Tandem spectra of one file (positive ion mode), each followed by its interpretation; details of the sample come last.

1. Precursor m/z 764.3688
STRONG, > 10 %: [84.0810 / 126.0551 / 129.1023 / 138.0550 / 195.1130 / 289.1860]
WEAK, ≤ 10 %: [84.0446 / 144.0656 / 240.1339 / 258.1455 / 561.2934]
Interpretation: Fragments with one fitting formula: 144.0656 C6H10NO3+, 126.0551 C6H8NO2+, 84.0810 C5H10N+. Often a marker: 84.0810 (lysine or pipecolate immonium); isomers are possible. Formula: undetermined. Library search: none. Observed at 0.5 min.

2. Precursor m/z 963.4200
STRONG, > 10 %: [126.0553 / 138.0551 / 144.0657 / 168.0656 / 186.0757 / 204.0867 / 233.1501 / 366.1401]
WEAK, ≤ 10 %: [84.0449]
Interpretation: Fragments with one fitting formula: 144.0657 C6H10NO3+, 126.0553 C6H8NO2+. Formula: undetermined. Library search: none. Observed at 0.7 min.

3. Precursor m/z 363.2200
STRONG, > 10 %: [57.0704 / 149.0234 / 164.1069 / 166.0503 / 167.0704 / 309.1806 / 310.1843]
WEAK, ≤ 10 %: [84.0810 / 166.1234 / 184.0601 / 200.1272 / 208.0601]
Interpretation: Fragments with one fitting formula: 166.1234 C10H16NO+, 57.0704 C4H9+. Formula: undetermined. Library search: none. Observed at 0.8 min.

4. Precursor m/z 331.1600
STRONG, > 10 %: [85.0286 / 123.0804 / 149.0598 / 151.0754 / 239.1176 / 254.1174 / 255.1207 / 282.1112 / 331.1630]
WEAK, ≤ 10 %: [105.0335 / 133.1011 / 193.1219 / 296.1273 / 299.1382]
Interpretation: Fragments with one fitting formula: 85.0286 C4H5O2+. Formula: undetermined. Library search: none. Observed at 1.8 min.

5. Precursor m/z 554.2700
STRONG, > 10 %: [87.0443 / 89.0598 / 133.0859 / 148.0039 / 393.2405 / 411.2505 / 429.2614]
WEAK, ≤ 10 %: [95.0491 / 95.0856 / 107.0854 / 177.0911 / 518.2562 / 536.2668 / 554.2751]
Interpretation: Fragments with one fitting formula: 107.0854 C8H11+, 95.0856 C7H11+, 89.0598 C4H9O2+, 87.0443 C4H7O2+. Often a marker: 89.0598 (polyethylene glycol unit); isomers are possible. Ranked ion formulas (unconfirmed): C22H46NNaO11P+, score 0.09. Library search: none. Observed at 2.5 min.

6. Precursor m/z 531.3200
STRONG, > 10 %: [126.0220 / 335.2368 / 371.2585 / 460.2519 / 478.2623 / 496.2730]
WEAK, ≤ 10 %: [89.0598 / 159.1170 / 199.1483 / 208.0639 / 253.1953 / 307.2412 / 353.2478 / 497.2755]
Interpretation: Fragments with one fitting formula: 159.1170 C12H15+, 89.0598 C4H9O2+. Formula: undetermined. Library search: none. Observed at 2.6 min.

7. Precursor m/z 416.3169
STRONG, > 10 %: [81.0701 [C6H9+] / 93.0699 [C7H9+] / 95.0856 [C7H11+] / 99.0441 [C5H7O2+] / 107.0856 [C8H11+] / 109.1012 [C8H13+] / 121.1012 [C9H13+] / 123.0804 [C8H11O+] / 125.0961 [C8H13O+] / 141.0910 [C8H13O2+] / 149.0234 [C8H5O3+] / 159.1018 [C8H15O3+] / 159.1170 [C12H15+] / 209.1173 [C12H17O3+]]
Interpretation: Best ion formula, uncertain: C26H42NO3+. Observed at 2.6 min.

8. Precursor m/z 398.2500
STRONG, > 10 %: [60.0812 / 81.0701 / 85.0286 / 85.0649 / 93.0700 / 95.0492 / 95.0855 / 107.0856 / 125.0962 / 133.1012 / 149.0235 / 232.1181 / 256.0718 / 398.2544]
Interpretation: Fragments with one fitting formula: 133.1012 C10H13+, 125.0962 C8H13O+, 107.0856 C8H11+, 95.0855 C7H11+, 93.0700 C7H9+, 85.0649 C5H9O+, 85.0286 C4H5O2+, 81.0701 C6H9+, 60.0812 C3H10N+. Often a marker: 85.0286 (the acylcarnitine marker); isomers are possible. Formula: undetermined. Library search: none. Observed at 2.7 min.

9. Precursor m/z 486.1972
STRONG, > 10 %: [85.0285 [C4H5O2+] / 109.1012 [C8H13+] / 127.1118 [C8H15O+]]
WEAK, ≤ 10 %: [69.0702 [C5H9+] / 81.0701 [C6H9+] / 89.0598 [C4H9O2+] / 93.0699 [C7H9+] / 95.0856 [C7H11+] / 107.0856 [C8H11+] / 121.1013 [C9H13+] / 128.1150 / 130.0863 [C6H12NO2+] / 144.1019 [C7H14NO2+] / 307.1900 [C18H27O4+]]
Interpretation: Best ion formula, uncertain: C22H32NO11+. Observed at 2.7 min.

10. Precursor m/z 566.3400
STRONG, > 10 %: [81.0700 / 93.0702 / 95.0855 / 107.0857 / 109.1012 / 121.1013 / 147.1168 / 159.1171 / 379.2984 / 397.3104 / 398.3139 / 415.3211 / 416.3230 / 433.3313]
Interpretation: Fragments with one fitting formula: 159.1171 C12H15+, 147.1168 C11H15+, 121.1013 C9H13+, 109.1012 C8H13+, 107.0857 C8H11+, 95.0855 C7H11+, 93.0702 C7H9+, 81.0700 C6H9+. Formula: undetermined. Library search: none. Observed at 2.7 min.

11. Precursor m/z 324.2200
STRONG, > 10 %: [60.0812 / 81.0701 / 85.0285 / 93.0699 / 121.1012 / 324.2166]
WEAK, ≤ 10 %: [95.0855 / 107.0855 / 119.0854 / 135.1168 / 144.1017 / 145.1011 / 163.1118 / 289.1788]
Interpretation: Fragments with one fitting formula: 145.1011 C11H13+, 135.1168 C10H15+, 121.1012 C9H13+, 119.0854 C9H11+, 107.0855 C8H11+, 95.0855 C7H11+, 93.0699 C7H9+, 85.0285 C4H5O2+, 81.0701 C6H9+, 60.0812 C3H10N+. Often a marker: 85.0285 (the acylcarnitine marker); isomers are possible. Ranked ion formulas (unconfirmed): C15H34NO4S+, score 0.39. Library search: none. Observed at 2.9 min.

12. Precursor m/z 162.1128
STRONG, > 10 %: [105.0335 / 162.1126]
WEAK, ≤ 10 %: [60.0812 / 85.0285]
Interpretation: Composition C7H16NO3+; not identified further. Some main peaks are unassigned, so the spectrum may be mixed. Observed at 2.9 min.

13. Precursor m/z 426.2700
STRONG, > 10 %: [59.0496 [C3H7O+] / 60.0813 [C3H10N+] / 81.0701 [C6H9+] / 85.0286 [C4H5O2+] / 93.0700 [C7H9+] / 95.0857 [C7H11+] / 99.0441 [C5H7O2+] / 107.0857 [C8H11+] / 109.1012 [C8H13+] / 125.0963 [C8H13O+] / 130.0865 [C6H12NO2+] / 133.1012 [C10H13+] / 372.2903 / 426.2713 [precursor]]
Interpretation: Best ion formula, uncertain: C19H40NO9+. Another ion of the same compound would help confirm this. Observed at 2.9 min.

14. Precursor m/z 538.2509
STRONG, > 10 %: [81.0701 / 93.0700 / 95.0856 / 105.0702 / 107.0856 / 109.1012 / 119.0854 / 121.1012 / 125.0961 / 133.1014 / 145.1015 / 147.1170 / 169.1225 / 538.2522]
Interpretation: Ranked ion formulas (unconfirmed): C23H40NO13+, score 0.83. The first would be C23H39NO13 as [M+H]+. Assuming C23H40NO13+: fragment formulas: 169.1225 C10H17O2+, 147.1170 C11H15+, 145.1015 C11H13+, 133.1014 C10H13+, 125.0961 C8H13O+, 121.1012 C9H13+, 119.0854 C9H11+, 109.1012 C8H13+, 107.0856 C8H11+, 105.0702 C8H9+, 95.0856 C7H11+, 93.0700 C7H9+, 81.0701 C6H9+. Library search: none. Observed at 3.1 min.

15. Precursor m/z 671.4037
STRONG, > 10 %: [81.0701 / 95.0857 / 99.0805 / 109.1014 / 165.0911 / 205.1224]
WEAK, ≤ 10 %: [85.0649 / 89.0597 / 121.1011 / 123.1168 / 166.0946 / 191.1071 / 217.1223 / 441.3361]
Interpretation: Fragments with one fitting formula: 123.1168 C9H15+, 121.1011 C9H13+, 109.1014 C8H13+, 95.0857 C7H11+, 89.0597 C4H9O2+, 85.0649 C5H9O+, 81.0701 C6H9+. Ranked ion formulas (unconfirmed): C35H59O12+, score 0.08. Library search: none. Observed at 3.3 min.

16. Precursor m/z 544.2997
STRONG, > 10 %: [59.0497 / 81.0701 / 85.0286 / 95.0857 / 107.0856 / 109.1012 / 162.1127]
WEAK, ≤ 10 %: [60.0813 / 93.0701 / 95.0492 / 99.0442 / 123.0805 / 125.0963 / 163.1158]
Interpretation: Fragments with one fitting formula: 162.1127 C7H16NO3+, 125.0963 C8H13O+, 109.1012 C8H13+, 107.0856 C8H11+, 99.0442 C5H7O2+, 95.0857 C7H11+, 93.0701 C7H9+, 85.0286 C4H5O2+, 81.0701 C6H9+, 60.0813 C3H10N+, 59.0497 C3H7O+. Often a marker: 85.0286 (the acylcarnitine marker); isomers are possible. Formula: undetermined. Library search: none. Observed at 3.4 min.

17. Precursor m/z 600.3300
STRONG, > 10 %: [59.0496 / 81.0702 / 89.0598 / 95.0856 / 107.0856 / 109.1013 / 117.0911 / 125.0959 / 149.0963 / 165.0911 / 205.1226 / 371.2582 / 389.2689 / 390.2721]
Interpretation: Fragments with one fitting formula: 149.0963 C10H13O+, 109.1013 C8H13+, 107.0856 C8H11+, 95.0856 C7H11+, 89.0598 C4H9O2+, 81.0702 C6H9+, 59.0496 C3H7O+. Often a marker: 89.0598 (polyethylene glycol unit); isomers are possible. Ranked ion formulas (unconfirmed): C30H51NO9P+, score 0.40. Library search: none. Observed at 3.5 min.

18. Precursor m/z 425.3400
STRONG, > 10 %: [57.0340 [C3H5O+] / 69.0703 [C5H9+] / 81.0701 [C6H9+] / 95.0856 [C7H11+] / 109.1013 [C8H13+] / 165.0912 [C10H13O2+]]
WEAK, ≤ 10 %: [83.0857 [C6H11+] / 107.0857 [C8H11+] / 121.1012 [C9H13+] / 123.1170 [C9H15+] / 137.1324 [C10H17+] / 166.0946 / 205.1225 [C13H17O2+] / 425.3431 [precursor]]
Interpretation: Tentatively alpha-Tocotrienol, CC(C)=CCCC(C)=CCCC(C)=CCCC1(C)CCc2c(C)c(O)c(C)c(C)c2O1 (C29H44O2, [M+H]+). Class: Prenol lipids. Observed at 3.6 min.
Candidates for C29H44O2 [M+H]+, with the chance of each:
  alpha-Tocotrienol, CC(C)=CCCC(C)=CCCC(C)=CCCC1(C)CCc2c(C)c(O)c(C)c(C)c2O1: 64%
  C=CC(=C(C)CCC=C(C)CCCC(C)C)C1(C)CCc2c(C)c(O)c(C)c(C)c2O1: 3%
  something else: 33%

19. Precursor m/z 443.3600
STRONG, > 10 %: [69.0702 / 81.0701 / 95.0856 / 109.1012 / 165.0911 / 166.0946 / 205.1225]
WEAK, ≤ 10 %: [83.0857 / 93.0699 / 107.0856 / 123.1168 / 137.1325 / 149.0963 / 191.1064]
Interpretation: Ranked ion formulas (unconfirmed): C23H47N4O4+, score 0.80. The first would be C23H46N4O4 as [M+H]+. Assuming C23H47N4O4+: main product ions: 205.1225 C13H17O2+, 191.1064 C12H15O2+, 165.0911 C10H13O2+, 149.0963 C10H13O+, 137.1325 C10H17+, 123.1168 C9H15+, 109.1012 C8H13+, 107.0856 C8H11+, 95.0856 C7H11+, 93.0699 C7H9+, 83.0857 C6H11+, 81.0701 C6H9+, 69.0702 C5H9+. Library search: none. Observed at 3.6 min.

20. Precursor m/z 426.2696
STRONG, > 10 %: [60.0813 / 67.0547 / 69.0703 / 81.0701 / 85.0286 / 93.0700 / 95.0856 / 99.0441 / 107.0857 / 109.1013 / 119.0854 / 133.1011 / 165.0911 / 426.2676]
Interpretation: Ranked ion formulas (unconfirmed): C19H40NO9+, score 0.60; C23H40NO4S+, score 0.08. Assuming C19H40NO9+: fragment formulas: 165.0911 C10H13O2+, 133.1011 C10H13+, 119.0854 C9H11+, 109.1013 C8H13+, 107.0857 C8H11+, 99.0441 C5H7O2+, 95.0856 C7H11+, 93.0700 C7H9+, 85.0286 C4H5O2+, 81.0701 C6H9+, 69.0703 C5H9+, 67.0547 C5H7+. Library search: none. Observed at 3.7 min.

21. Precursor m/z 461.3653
STRONG, > 10 %: [81.0701 [C6H9+] / 95.0856 [C7H11+] / 109.1012 [C8H13+] / 163.1119 [C11H15O+] / 165.0912 [C10H13O2+] / 205.1224 [C13H17O2+]]
WEAK, ≤ 10 %: [69.0703 [C5H9+] / 123.1169 [C9H15+] / 149.0962 [C10H13O+] / 166.0945 / 177.0911 [C11H13O2+] / 191.1065 [C12H15O2+] / 201.1486 [C11H21O3+] / 443.3529 [C29H47O3+]]
Interpretation: Tentatively 13'-carboxy-alpha-tocopherol, Cc1c(C)c2c(c(C)c1O)CCC(C)(CCCC(C)CCCC(C)CCCC(C)C(=O)O)O2 or a related isomer (C29H48O4, [M+H]+). Class: Prenol lipids. Observed at 3.8 min.
Candidates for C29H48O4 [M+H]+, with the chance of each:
  13'-carboxy-alpha-tocopherol, Cc1c(C)c2c(c(C)c1O)CCC(C)(CCCC(C)CCCC(C)CCCC(C)C(=O)O)O2: 54%
  something else: 46%

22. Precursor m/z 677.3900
STRONG, > 10 %: [89.0600 [C4H9O2+] / 162.1126 / 165.0910 [C10H13O2+] / 483.3447 / 501.3550 [C29H50NaO5+] / 502.3588]
WEAK, ≤ 10 %: [59.0497 [C3H7O+] / 81.0702 [C6H9+] / 95.0856 [C7H11+] / 126.0221 / 133.0860 [C6H13O3+] / 163.0751 [C10H11O2+] / 337.1047 / 363.1201]
Interpretation: C35H58NaO11+; most likely C35H58O11 as [M+Na]+. No structure assigned. Another ion of the same compound would help confirm this. Observed at 3.8 min.

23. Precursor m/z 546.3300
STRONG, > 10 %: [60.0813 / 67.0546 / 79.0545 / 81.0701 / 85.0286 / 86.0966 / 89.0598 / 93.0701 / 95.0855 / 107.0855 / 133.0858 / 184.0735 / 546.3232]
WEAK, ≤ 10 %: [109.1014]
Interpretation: Fragments with one fitting formula: 109.1014 C8H13+, 107.0855 C8H11+, 95.0855 C7H11+, 93.0701 C7H9+, 89.0598 C4H9O2+, 86.0966 C5H12N+, 85.0286 C4H5O2+, 81.0701 C6H9+, 79.0545 C6H7+, 67.0546 C5H7+, 60.0813 C3H10N+. Often a marker: 89.0598 (polyethylene glycol unit), 85.0286 (the acylcarnitine marker); isomers are possible. Formula: undetermined. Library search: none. Observed at 4.0 min.

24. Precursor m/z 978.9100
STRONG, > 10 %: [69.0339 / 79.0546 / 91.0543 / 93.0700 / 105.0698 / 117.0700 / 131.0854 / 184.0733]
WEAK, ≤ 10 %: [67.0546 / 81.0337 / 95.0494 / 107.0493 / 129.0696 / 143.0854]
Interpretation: Fragments with one fitting formula: 143.0854 C11H11+, 131.0854 C10H11+, 129.0696 C10H9+, 117.0700 C9H9+, 107.0493 C7H7O+, 105.0698 C8H9+, 95.0494 C6H7O+, 93.0700 C7H9+, 91.0543 C7H7+, 81.0337 C5H5O+, 79.0546 C6H7+, 69.0339 C4H5O+, 67.0546 C5H7+. Often a marker: 91.0543 (benzyl or tropylium); isomers are possible. Formula: undetermined. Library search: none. Observed at 4.0 min.

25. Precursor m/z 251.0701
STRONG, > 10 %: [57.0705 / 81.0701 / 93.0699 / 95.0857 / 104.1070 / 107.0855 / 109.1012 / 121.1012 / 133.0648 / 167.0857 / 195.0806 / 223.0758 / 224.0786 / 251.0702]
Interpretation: C16H11O3+; most likely C16H10O3 as [M+H]+. No structure assigned. Observed at 4.1 min.

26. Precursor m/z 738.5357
STRONG, > 10 %: [57.0704 [C4H9+] / 67.0546 [C5H7+] / 81.0701 [C6H9+] / 87.0444 [C4H7O2+] / 89.0599 [C4H9O2+] / 93.0700 [C7H9+] / 95.0856 [C7H11+] / 109.1012 [C8H13+] / 133.0862 [C6H13O3+] / 307.2627 [C20H35O2+] / 308.2671]
WEAK, ≤ 10 %: [69.0703 [C5H9+] / 121.1011 [C9H13+] / 447.3460]
Interpretation: Tentatively CCCCCC=CCC=CCCCCCCCC(=O)OCCOCCOCCOCCOCCOCCOCCOCCOCCOCCO or a related isomer (C38H72O12, [M+NH4]+). Observed at 5.0 min.
Candidates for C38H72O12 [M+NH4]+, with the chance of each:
  CCCCCC=CCC=CCCCCCCCC(=O)OCCOCCOCCOCCOCCOCCOCCOCCOCCOCCO: 65%
  something else: 35%

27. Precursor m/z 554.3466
STRONG, > 10 %: [57.0704 [C4H9+] / 71.0859 [C5H11+] / 73.0287 [C3H5O2+] / 85.1014 [C6H13+] / 88.0395 [C3H6NO2+] / 89.0599 [C4H9O2+] / 95.0857 [C7H11+] / 103.0391 [C4H7O3+] / 106.0500 [C3H8NO3+] / 133.0860 [C6H13O3+] / 155.0105 [C3H8O5P+] / 163.0757 [C10H11O2+] / 369.3368 [C23H45O3+] / 370.3402]
Interpretation: Likely the lipid LPS 20:0 (C26H52NO9P, [M+H]+). Observed at 5.1 min.

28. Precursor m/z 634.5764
STRONG, > 10 %: [57.0704 [C4H9+] / 69.0703 [C5H9+] / 81.0701 [C6H9+] / 83.0858 [C6H11+] / 87.0442 [C4H7O2+] / 95.0856 [C7H11+] / 97.1013 [C7H13+] / 109.1013 [C8H13+] / 121.1013 [C9H13+] / 135.1168 [C10H15+] / 149.1328 [C11H17+] / 247.2420 [C18H31+] / 265.2521 [C18H33O+] / 311.2939 [C20H39O2+]]
Interpretation: Best ion formula, uncertain: C40H76NO4+. Observed at 5.7 min.

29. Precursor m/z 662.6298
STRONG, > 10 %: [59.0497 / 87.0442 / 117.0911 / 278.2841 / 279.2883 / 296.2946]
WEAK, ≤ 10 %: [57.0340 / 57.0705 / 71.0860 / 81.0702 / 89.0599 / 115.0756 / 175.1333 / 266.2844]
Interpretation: Fragments with one fitting formula: 115.0756 C6H11O2+, 89.0599 C4H9O2+, 87.0442 C4H7O2+, 81.0702 C6H9+, 71.0860 C5H11+, 59.0497 C3H7O+, 57.0705 C4H9+, 57.0340 C3H5O+. Formula: undetermined. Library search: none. Observed at 5.7 min.

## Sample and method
Species: Homo sapiens
Instrument: Q Exactive
Method: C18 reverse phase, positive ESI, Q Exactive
Extract: ethanol-water (9:1)
Time: day 6
Material: feces
